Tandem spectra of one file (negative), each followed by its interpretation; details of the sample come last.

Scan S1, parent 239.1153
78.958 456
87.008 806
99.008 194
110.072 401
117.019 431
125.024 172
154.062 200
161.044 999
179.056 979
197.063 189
Precursor loses C5H7NO3 to 110.072. The spectrum may be mixed. Observed at 46 s.

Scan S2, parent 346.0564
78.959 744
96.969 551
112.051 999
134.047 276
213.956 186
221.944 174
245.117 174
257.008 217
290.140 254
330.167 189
Tentatively adenosine 5'-monophosphate, Nc1ncnc2c1ncn2C1OC(COP(=O)(O)O)C(O)C1O or a related isomer (C10H14N5O7P, [M-H]-). Confidence 0.58. Observed at 51 s.
Chance of each structure for C10H14N5O7P [M-H]-: adenosine 5'-monophosphate, Nc1ncnc2c1ncn2C1OC(COP(=O)(O)O)C(O)C1O, p=0.14; 2'-Deoxyguanosine 5'-monophosphate, Nc1nc(O)c2ncn(C3CC(O)C(COP(=O)(O)O)O3)c2n1, p=0.04; 7-(5-O-phosphono-ribofuranosyl)-7H-purin-2-amine, N=c1nc2ncn(C3OC(COP(=O)(O)O)C(O)C3O)c2c[nH]1, p=0.03; Alpha-adenosine monophosphate, Nc1ncnc2ncn(C3OC(COP(=O)(O)O)C(O)C3O)c12, p=0.03; other, p=0.76
Peak assignments: 257.008 C7H6N4O5P- loss of C3H7NO2; 112.051 C4H6N3O-; 96.969 H2O4P-; 78.959 O3P-

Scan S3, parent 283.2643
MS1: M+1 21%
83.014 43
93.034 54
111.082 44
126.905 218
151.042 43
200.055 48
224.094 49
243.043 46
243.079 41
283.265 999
No confident match or formula. Observed at 46 s.

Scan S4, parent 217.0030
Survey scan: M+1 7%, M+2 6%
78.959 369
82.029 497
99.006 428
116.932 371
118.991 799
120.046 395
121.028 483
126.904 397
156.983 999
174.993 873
No confident match or formula. Observed at 48 s.

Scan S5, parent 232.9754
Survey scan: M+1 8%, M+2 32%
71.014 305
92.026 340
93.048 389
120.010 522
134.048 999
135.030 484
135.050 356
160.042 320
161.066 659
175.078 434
No confident match or formula. Observed at 44 s.

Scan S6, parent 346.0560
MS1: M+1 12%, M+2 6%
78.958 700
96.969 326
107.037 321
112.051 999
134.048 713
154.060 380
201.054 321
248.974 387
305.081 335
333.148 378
Composition C10H13N5O7P-; not identified further. A better scan would help confirm this. Observed at 45 s.

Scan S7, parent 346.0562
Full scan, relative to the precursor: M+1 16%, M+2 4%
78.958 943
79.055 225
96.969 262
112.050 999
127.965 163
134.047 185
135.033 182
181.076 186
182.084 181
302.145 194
Tentatively adenosine 5'-monophosphate, Nc1ncnc2c1ncn2C1OC(COP(=O)(O)O)C(O)C1O (C10H14N5O7P, [M-H]-). A better scan would help confirm this. Confidence 0.69. Observed at 48 s.
Chance of each structure for C10H14N5O7P [M-H]-: adenosine 5'-monophosphate, Nc1ncnc2c1ncn2C1OC(COP(=O)(O)O)C(O)C1O, p=0.69; 7-(5-O-phosphono-ribofuranosyl)-7H-purin-2-amine, N=c1nc2ncn(C3OC(COP(=O)(O)O)C(O)C3O)c2c[nH]1, p=0.04; 9-(5-O-phosphono-ribofuranosyl)-9H-purin-2-amine, Nc1ncc2ncn(C3OC(COP(=O)(O)O)C(O)C3O)c2n1, p=0.04; Alpha-adenosine monophosphate, Nc1ncnc2ncn(C3OC(COP(=O)(O)O)C(O)C3O)c12, p=0.03; 2'-Adenylic acid, Nc1ncnc2c1ncn2C1OC(CO)C(O)C1OP(=O)(O)O, p=0.03; other, p=0.17
Peak assignments: 112.050 C4H6N3O-; 96.969 H2O4P-; 79.055 C6H7-; 78.958 O3P-

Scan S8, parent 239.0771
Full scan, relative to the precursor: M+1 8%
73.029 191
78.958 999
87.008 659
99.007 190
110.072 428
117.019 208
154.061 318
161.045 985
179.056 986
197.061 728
Composition C8H15O8-; not identified further. Class: Organooxygen compounds. Confidence 0.99. Observed at 47 s.
Peak assignments: 179.056 C6H11O6- loss of C2H4O2; 161.045 C6H9O5- loss of C2H6O3; 117.019 C4H5O4-; 87.008 C3H3O3-; 73.029 C3H5O2-

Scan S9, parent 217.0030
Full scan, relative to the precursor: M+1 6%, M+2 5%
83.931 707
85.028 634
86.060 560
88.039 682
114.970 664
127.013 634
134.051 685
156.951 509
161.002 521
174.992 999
Precursor loses C2H2O to 174.992. Observed at 45 s.

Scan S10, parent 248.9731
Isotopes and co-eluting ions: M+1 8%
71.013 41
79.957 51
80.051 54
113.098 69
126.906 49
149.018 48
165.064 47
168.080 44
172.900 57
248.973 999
No annotation. Observed at 44 s.

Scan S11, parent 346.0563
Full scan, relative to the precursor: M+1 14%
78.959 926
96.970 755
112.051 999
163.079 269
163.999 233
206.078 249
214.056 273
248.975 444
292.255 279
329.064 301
Best ion formula, uncertain: C10H13N5O7P-. A better scan would help confirm this. Observed at 49 s.

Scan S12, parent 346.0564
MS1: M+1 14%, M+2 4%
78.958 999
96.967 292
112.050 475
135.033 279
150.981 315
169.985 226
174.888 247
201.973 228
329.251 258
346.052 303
Composition C10H13N5O7P-; not identified further. A better scan would help confirm this. Observed at 44 s.

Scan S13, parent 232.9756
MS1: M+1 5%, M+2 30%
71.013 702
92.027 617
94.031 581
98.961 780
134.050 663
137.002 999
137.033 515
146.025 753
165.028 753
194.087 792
Unassigned. Observed at 46 s.

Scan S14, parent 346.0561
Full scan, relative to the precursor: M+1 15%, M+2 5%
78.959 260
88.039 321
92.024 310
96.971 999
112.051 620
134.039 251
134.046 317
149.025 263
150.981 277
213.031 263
Tentatively adenosine 5'-monophosphate, Nc1ncnc2c1ncn2C1OC(COP(=O)(O)O)C(O)C1O (C10H14N5O7P, [M-H]-). A better scan would help confirm this. Confidence 0.69. Observed at 47 s.
Chance of each structure for C10H14N5O7P [M-H]-: adenosine 5'-monophosphate, Nc1ncnc2c1ncn2C1OC(COP(=O)(O)O)C(O)C1O, p=0.69; 7-(5-O-phosphono-ribofuranosyl)-7H-purin-2-amine, N=c1nc2ncn(C3OC(COP(=O)(O)O)C(O)C3O)c2c[nH]1, p=0.04; 9-(5-O-phosphono-ribofuranosyl)-9H-purin-2-amine, Nc1ncc2ncn(C3OC(COP(=O)(O)O)C(O)C3O)c2n1, p=0.04; Alpha-adenosine monophosphate, Nc1ncnc2ncn(C3OC(COP(=O)(O)O)C(O)C3O)c12, p=0.03; 2'-Adenylic acid, Nc1ncnc2c1ncn2C1OC(CO)C(O)C1OP(=O)(O)O, p=0.03; other, p=0.17
Peak assignments: 112.051 C4H6N3O-; 96.971 H2O4P-; 78.959 O3P-

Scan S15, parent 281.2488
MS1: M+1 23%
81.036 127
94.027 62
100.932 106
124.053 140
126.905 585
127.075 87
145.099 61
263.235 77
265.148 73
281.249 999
Precursor loses H2O to 263.235. Observed at 51 s.
